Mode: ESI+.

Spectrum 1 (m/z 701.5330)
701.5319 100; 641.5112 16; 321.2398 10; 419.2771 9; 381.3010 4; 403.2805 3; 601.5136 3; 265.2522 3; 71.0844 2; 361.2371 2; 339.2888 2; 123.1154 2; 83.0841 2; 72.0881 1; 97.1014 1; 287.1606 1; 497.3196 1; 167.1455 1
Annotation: Precursor loses C2H4O2 to 641.5112. By mass alone: 97.1014 C7H13+. Candidate ion formulas, none certain: C41H74NaO7+ 0.12. Observed at 17.1 min.

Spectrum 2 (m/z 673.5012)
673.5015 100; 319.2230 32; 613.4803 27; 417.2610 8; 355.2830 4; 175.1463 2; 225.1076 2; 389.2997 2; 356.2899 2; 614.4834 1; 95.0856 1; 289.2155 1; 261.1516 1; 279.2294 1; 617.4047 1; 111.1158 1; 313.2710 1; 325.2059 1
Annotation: Best ion formula, uncertain: C39H70NaO7+. Observed at 17.1 min.
Peaks:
- 673.5015: C39H70NaO7+ (precursor)
- 613.4803: C37H66NaO5+ (C2H4O2 lost)
- 417.2610: C23H38NaO5+
- 355.2830: C21H39O4+
- 319.2230: C18H32NaO3+

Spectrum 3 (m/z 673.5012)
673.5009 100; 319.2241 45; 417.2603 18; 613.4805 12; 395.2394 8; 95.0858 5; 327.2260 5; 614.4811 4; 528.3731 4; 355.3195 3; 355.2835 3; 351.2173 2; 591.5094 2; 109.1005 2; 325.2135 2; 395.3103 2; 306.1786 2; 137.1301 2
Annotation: Best ion formula, uncertain: C39H70NaO7+. Observed at 17.1 min.
Peaks:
- 673.5009: C39H70NaO7+ (precursor)
- 613.4805: C37H66NaO5+ (C2H4O2 lost)
- 417.2603: C23H38NaO5+
- 395.2394: C20H36NaO6+
- 355.3195: C22H43O3+
- 355.2835: C21H39O4+
- 351.2173: C20H31O5+
- 325.2135: C20H30NaO2+
- 319.2241: C18H32NaO3+
- 109.1005: C8H13+
- 95.0858: C7H11+

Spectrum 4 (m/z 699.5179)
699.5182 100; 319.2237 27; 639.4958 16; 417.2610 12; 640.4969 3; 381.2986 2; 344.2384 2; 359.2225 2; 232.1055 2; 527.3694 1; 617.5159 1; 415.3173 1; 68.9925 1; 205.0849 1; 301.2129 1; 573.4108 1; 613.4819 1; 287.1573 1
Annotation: Best ion formula, uncertain: C41H72NaO7+. Observed at 17.2 min.
Peaks:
- 699.5182: C41H72NaO7+ (precursor)
- 639.4958: C39H68NaO5+ (C2H4O2 lost)
- 527.3694: C31H52NaO5+
- 417.2610: C23H38NaO5+
- 381.2986: C23H41O4+
- 359.2225: C22H31O4+
- 319.2237: C18H32NaO3+

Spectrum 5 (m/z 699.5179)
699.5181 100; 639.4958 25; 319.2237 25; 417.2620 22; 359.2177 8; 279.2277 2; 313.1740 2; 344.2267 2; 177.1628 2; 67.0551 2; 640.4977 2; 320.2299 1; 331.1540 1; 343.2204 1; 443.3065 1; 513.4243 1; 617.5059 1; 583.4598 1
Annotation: Best ion formula, uncertain: C41H72NaO7+. Observed at 17.2 min.
Peaks:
- 699.5181: C41H72NaO7+ (precursor)
- 639.4958: C39H68NaO5+ (C2H4O2 lost)
- 359.2177: C20H32NaO4+
- 331.1540: C19H23O5+
- 319.2237: C18H32NaO3+
- 177.1628: C13H21+
- 67.0551: C5H7+

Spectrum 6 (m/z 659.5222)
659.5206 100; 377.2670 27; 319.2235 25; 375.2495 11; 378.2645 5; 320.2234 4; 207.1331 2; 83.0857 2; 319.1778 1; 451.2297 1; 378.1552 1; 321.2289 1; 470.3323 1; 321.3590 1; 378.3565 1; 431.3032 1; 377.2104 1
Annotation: Best ion formula, uncertain: C39H72NaO6+. Observed at 17.4 min.
Peaks:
- 659.5206: C39H72NaO6+ (precursor)
- 375.2495: C21H36NaO4+
- 319.2235: C18H32NaO3+
- 83.0857: C6H11+

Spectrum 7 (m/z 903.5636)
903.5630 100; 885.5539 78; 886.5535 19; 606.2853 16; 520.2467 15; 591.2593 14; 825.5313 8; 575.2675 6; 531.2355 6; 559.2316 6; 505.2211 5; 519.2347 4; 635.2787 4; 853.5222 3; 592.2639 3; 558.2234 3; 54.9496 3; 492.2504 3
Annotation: Best ion formula, uncertain: C55H75N4O7+. Estimated probability 0.60. Observed at 17.6 min.
Peaks:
- 903.5630: C55H75N4O7+ (precursor)
- 885.5539: C55H73N4O6+ (H2O lost)
- 853.5222: C54H69N4O5+ (CH6O2 lost)
- 825.5313: C53H69N4O4+ (C2H6O3 lost)
- 606.2853: C38H40NO6+
- 591.2593: C35H35N4O5+
- 559.2316: C34H31N4O4+
- 520.2467: C34H34NO4+

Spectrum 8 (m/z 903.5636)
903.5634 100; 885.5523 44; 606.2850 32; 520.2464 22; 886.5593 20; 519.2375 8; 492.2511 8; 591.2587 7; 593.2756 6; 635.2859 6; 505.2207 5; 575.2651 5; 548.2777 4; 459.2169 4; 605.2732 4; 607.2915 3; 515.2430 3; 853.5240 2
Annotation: Ion C55H75N4O7+, likely [M+H]+ of C55H74N4O7; structure open. A better scan would help confirm this. Estimated probability 0.76. Observed at 17.6 min.
Peaks:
- 903.5634: C55H75N4O7+ (precursor)
- 886.5593: C55H74N4O6+•
- 885.5523: C55H73N4O6+ (H2O lost)
- 853.5240: C54H69N4O5+ (CH6O2 lost)
- 635.2859: C37H39N4O6+
- 607.2915: C36H39N4O5+
- 606.2850: C38H40NO6+
- 605.2732: C36H37N4O5+
- 593.2756: C35H37N4O5+
- 591.2587: C35H35N4O5+
- 575.2651: C35H35N4O4+
- 548.2777: C36H38NO4+
- 505.2207: C30H33O7+

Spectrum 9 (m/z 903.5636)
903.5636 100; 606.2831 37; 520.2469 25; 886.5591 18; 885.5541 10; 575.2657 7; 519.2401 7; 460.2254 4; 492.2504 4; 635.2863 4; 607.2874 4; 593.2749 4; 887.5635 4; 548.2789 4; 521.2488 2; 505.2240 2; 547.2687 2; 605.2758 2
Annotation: Ion C55H75N4O7+, likely [M+H]+ of C55H74N4O7; structure open. A better scan would help confirm this. Estimated probability 0.78. Observed at 17.6 min.
Peaks:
- 903.5636: C55H75N4O7+ (precursor)
- 886.5591: C55H74N4O6+•
- 885.5541: C55H73N4O6+ (H2O lost)
- 635.2863: C37H39N4O6+
- 606.2831: C38H40NO6+
- 605.2758: C36H37N4O5+
- 593.2749: C35H37N4O5+
- 575.2657: C35H35N4O4+
- 548.2789: C36H38NO4+
- 520.2469: C34H34NO4+
- 505.2240: C31H29N4O3+

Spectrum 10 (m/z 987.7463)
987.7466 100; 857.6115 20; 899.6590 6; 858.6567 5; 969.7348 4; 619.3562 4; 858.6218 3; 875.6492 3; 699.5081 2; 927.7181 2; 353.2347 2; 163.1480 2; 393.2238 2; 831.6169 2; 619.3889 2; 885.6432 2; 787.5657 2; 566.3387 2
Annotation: Precursor loses H2O to 969.7348. By mass alone: 163.1480 C12H19+. Observed at 17.6 min.

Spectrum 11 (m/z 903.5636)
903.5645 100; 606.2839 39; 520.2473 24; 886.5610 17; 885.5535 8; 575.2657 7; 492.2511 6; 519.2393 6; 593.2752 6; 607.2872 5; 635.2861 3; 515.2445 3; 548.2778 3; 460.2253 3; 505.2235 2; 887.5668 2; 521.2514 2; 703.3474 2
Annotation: Ion C55H75N4O7+, likely [M+H]+ of C55H74N4O7; structure open. A better scan would help confirm this. Estimated probability 0.86. Observed at 17.6 min.
Peaks:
- 903.5645: C55H75N4O7+ (precursor)
- 886.5610: C55H74N4O6+•
- 885.5535: C55H73N4O6+ (H2O lost)
- 703.3474: C42H47N4O6+
- 635.2861: C37H39N4O6+
- 606.2839: C38H40NO6+
- 593.2752: C35H37N4O5+
- 575.2657: C35H35N4O4+
- 548.2778: C36H38NO4+
- 520.2473: C34H34NO4+
- 519.2393: C32H31N4O3+
- 515.2445: C33H31N4O2+
- 505.2235: C31H29N4O3+

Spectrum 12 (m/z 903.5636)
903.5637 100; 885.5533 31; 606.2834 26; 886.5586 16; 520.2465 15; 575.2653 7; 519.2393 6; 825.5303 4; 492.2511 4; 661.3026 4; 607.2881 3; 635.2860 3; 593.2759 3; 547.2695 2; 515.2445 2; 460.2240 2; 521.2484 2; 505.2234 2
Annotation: Ion C55H75N4O7+, likely [M+H]+ of C55H74N4O7; structure open. A better scan would help confirm this. Estimated probability 0.88. Observed at 17.7 min.
Peaks:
- 903.5637: C55H75N4O7+ (precursor)
- 886.5586: C55H74N4O6+•
- 885.5533: C55H73N4O6+ (H2O lost)
- 825.5303: C53H69N4O4+ (C2H6O3 lost)
- 635.2860: C37H39N4O6+
- 606.2834: C38H40NO6+
- 593.2759: C35H37N4O5+
- 575.2653: C35H35N4O4+
- 520.2465: C34H34NO4+
- 519.2393: C32H31N4O3+
- 515.2445: C33H31N4O2+

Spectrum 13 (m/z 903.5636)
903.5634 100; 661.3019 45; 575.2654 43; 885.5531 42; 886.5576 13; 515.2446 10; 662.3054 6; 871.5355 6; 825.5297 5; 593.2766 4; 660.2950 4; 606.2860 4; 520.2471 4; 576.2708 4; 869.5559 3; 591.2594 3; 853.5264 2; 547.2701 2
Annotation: Ion C55H75N4O7+, likely [M+H]+ of C55H74N4O7; structure open. A better scan would help confirm this. Estimated probability 0.87. Observed at 17.7 min.
Peaks:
- 903.5634: C55H75N4O7+ (precursor)
- 885.5531: C55H73N4O6+ (H2O lost)
- 871.5355: C54H71N4O6+ (CH4O lost)
- 853.5264: C54H69N4O5+ (CH6O2 lost)
- 825.5297: C53H69N4O4+ (C2H6O3 lost)
- 661.3019: C39H41N4O6+
- 660.2950: C41H42NO7+
- 606.2860: C38H40NO6+
- 591.2594: C35H35N4O5+
- 575.2654: C35H35N4O4+
- 520.2471: C34H34NO4+
- 515.2446: C33H31N4O2+

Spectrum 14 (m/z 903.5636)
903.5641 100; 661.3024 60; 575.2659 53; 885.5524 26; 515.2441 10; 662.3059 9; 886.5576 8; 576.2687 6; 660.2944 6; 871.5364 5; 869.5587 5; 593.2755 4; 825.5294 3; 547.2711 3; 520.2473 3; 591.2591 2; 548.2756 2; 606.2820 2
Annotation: Ion C55H75N4O7+, likely [M+H]+ of C55H74N4O7; structure open. A better scan would help confirm this. Estimated probability 0.88. Observed at 17.7 min.
Peaks:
- 903.5641: C55H75N4O7+ (precursor)
- 885.5524: C55H73N4O6+ (H2O lost)
- 871.5364: C54H71N4O6+ (CH4O lost)
- 825.5294: C53H69N4O4+ (C2H6O3 lost)
- 661.3024: C39H41N4O6+
- 660.2944: C41H42NO7+
- 593.2755: C35H37N4O5+
- 520.2473: C34H34NO4+

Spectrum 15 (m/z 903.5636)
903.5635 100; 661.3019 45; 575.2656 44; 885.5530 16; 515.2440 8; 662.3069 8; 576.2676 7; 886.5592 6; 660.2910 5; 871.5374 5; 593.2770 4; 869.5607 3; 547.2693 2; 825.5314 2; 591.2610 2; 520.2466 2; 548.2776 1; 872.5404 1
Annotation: Ion C55H75N4O7+, likely [M+H]+ of C55H74N4O7; structure open. A better scan would help confirm this. Estimated probability 0.87. Observed at 17.8 min.
Peaks:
- 903.5635: C55H75N4O7+ (precursor)
- 885.5530: C55H73N4O6+ (H2O lost)
- 871.5374: C54H71N4O6+ (CH4O lost)
- 825.5314: C53H69N4O4+ (C2H6O3 lost)
- 661.3019: C39H41N4O6+
- 660.2910: C39H40N4O6+•
- 575.2656: C35H35N4O4+
- 520.2466: C34H34NO4+

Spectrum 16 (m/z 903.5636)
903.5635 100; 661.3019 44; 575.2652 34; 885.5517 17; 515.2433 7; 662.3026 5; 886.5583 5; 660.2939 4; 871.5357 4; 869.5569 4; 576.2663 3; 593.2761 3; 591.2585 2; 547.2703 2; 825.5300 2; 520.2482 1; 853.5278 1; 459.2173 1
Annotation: Ion C55H75N4O7+, likely [M+H]+ of C55H74N4O7; structure open. A better scan would help confirm this. Estimated probability 0.81. Observed at 17.8 min.
Peaks:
- 903.5635: C55H75N4O7+ (precursor)
- 886.5583: C55H74N4O6+•
- 885.5517: C55H73N4O6+ (H2O lost)
- 871.5357: C54H71N4O6+ (CH4O lost)
- 825.5300: C53H69N4O4+ (C2H6O3 lost)
- 661.3019: C39H41N4O6+
- 660.2939: C41H42NO7+
- 593.2761: C35H37N4O5+
- 591.2585: C35H35N4O5+
- 575.2652: C35H35N4O4+

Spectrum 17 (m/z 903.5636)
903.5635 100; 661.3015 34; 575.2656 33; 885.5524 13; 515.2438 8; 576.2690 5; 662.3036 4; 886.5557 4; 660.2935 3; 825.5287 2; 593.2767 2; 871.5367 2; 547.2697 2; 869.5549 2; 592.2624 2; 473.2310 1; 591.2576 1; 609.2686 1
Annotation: Ion C55H75N4O7+, likely [M+H]+ of C55H74N4O7; structure open. A better scan would help confirm this. Estimated probability 0.87. Observed at 17.8 min.
Peaks:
- 903.5635: C55H75N4O7+ (precursor)
- 885.5524: C55H73N4O6+ (H2O lost)
- 871.5367: C54H71N4O6+ (CH4O lost)
- 825.5287: C53H69N4O4+ (C2H6O3 lost)
- 661.3015: C39H41N4O6+
- 660.2935: C41H42NO7+
- 575.2656: C35H35N4O4+

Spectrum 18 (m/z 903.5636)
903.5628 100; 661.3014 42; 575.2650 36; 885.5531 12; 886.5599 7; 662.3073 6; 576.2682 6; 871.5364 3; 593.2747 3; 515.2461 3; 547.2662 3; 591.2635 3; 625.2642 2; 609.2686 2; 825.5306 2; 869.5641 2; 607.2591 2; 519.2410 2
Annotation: Ion C55H75N4O7+, likely [M+H]+ of C55H74N4O7; structure open. Class: Tetrapyrroles and derivatives. A better scan would help confirm this. Estimated probability 0.87. Observed at 17.8 min.
Peaks:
- 903.5628: C55H75N4O7+ (precursor)
- 886.5599: C55H74N4O6+•
- 885.5531: C55H73N4O6+ (H2O lost)
- 871.5364: C54H71N4O6+ (CH4O lost)
- 825.5306: C53H69N4O4+ (C2H6O3 lost)
- 661.3014: C39H41N4O6+
- 625.2642: C35H37N4O7+
- 609.2686: C35H37N4O6+
- 593.2747: C35H37N4O5+
- 575.2650: C35H35N4O4+

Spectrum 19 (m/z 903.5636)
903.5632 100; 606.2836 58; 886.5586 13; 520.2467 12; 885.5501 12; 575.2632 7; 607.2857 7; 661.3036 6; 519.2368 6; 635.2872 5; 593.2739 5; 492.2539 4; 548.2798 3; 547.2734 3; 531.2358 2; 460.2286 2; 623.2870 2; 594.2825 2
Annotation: Ion C55H75N4O7+, likely [M+H]+ of C55H74N4O7; structure open. Class: Tetrapyrroles and derivatives. A better scan would help confirm this. Estimated probability 0.86. Observed at 17.9 min.
Peaks:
- 903.5632: C55H75N4O7+ (precursor)
- 886.5586: C55H74N4O6+•
- 885.5501: C55H73N4O6+ (H2O lost)
- 606.2836: C38H40NO6+
- 593.2739: C35H37N4O5+
- 575.2632: C35H35N4O4+
- 548.2798: C36H38NO4+
- 520.2467: C34H34NO4+
- 492.2539: C33H34NO3+

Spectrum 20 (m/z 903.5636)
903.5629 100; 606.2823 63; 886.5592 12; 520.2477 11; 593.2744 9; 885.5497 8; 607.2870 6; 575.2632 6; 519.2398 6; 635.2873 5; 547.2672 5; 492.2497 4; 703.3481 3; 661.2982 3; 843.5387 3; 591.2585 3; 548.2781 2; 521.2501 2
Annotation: Ion C55H75N4O7+, likely [M+H]+ of C55H74N4O7; structure open. Class: Tetrapyrroles and derivatives. A better scan would help confirm this. Estimated probability 0.86. Observed at 17.9 min.
Peaks:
- 903.5629: C55H75N4O7+ (precursor)
- 886.5592: C55H74N4O6+•
- 885.5497: C55H73N4O6+ (H2O lost)
- 843.5387: C53H71N4O5+ (C2H4O2 lost)
- 703.3481: C42H47N4O6+
- 593.2744: C35H37N4O5+
- 591.2585: C35H35N4O5+
- 575.2632: C35H35N4O4+
- 547.2672: C33H39O7+
- 520.2477: C34H34NO4+
- 492.2497: C28H34N3O5+

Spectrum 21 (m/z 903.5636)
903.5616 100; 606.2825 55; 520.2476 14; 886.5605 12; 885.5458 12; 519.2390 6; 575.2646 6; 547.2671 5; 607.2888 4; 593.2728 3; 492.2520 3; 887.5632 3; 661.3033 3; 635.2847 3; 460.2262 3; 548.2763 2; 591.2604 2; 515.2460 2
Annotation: Ion C55H75N4O7+, likely [M+H]+ of C55H74N4O7; structure open. A better scan would help confirm this. Estimated probability 0.78. Observed at 17.9 min.
Peaks:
- 903.5616: C55H75N4O7+ (precursor)
- 886.5605: C55H74N4O6+•
- 635.2847: C37H39N4O6+
- 593.2728: C35H37N4O5+
- 575.2646: C35H35N4O4+
- 520.2476: C34H34NO4+
- 492.2520: C33H34NO3+
- 460.2262: C32H30NO2+

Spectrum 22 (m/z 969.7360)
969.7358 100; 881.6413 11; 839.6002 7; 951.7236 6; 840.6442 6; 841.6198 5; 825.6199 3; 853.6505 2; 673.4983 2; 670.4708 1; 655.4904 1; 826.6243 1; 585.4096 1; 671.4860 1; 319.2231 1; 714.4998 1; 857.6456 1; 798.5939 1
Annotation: Precursor loses H2O to 951.7236. Observed at 18.0 min.

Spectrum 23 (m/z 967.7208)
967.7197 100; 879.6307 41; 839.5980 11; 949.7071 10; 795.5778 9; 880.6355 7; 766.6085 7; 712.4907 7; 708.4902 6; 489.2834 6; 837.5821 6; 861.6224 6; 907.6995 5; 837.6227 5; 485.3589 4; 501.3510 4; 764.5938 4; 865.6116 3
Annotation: Precursor loses H2O to 949.7071, C2H4O2 to 907.6995. Observed at 18.0 min.

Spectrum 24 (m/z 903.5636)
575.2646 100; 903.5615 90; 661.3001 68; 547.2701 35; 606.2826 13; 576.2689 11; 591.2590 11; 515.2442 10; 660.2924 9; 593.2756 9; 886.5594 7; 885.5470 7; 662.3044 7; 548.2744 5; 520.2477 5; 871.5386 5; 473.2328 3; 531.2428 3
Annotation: Ion C55H75N4O7+, likely [M+H]+ of C55H74N4O7; structure open. A better scan would help confirm this. Estimated probability 0.81. Observed at 18.0 min.
Peaks:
- 903.5615: C55H75N4O7+ (precursor)
- 871.5386: C54H71N4O6+ (CH4O lost)
- 661.3001: C39H41N4O6+
- 593.2756: C35H37N4O5+
- 591.2590: C35H35N4O5+
- 575.2646: C35H35N4O4+
- 520.2477: C34H34NO4+

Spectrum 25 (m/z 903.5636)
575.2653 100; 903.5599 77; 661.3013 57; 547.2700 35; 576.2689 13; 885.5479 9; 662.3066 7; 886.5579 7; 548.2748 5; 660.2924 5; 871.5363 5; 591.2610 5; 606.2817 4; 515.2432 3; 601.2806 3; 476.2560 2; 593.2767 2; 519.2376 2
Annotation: Ion C55H75N4O7+, likely [M+H]+ of C55H74N4O7; structure open. A better scan would help confirm this. Estimated probability 0.80. Observed at 18.0 min.
Peaks:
- 903.5599: C55H75N4O7+ (precursor)
- 871.5363: C54H71N4O6+ (CH4O lost)
- 661.3013: C39H41N4O6+
- 575.2653: C35H35N4O4+

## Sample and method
Organism: Austrobuxus carunculatus
Preparation in this study: Fruit extracted with ethyl acetate; Agilent 6540 Q-TOF LC-MS/MS, DDA, positive ionisation.
This injection: method: Agilent 6540 Q-TOF, DDA, positive mode; material: fruit; extract: ethyl acetate
Study: Austrobuxus carunculatus submission
